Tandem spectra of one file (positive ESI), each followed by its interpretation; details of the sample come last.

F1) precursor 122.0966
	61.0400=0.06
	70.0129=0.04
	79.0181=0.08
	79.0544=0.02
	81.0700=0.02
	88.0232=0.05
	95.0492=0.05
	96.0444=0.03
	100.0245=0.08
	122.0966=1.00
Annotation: The ion is C8H12N+. This scan alone may not settle the call. Retention time: 29 s.

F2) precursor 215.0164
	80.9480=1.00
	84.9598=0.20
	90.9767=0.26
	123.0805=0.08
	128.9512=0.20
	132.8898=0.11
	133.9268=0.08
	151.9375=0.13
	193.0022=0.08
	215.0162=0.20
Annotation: Reads as inorganic or metal-containing ion. Retention time: 29 s.

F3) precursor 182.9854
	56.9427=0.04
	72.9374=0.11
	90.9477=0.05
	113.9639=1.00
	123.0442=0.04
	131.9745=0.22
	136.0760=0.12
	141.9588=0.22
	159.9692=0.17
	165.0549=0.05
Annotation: Reads as inorganic or metal-containing ion. Retention time: 29 s.

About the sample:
Sample origin: Homo sapiens
MS platform: Q Exactive
Material: serum
Project: U19 T1000 Serum Untargeted Metabolomics
Repository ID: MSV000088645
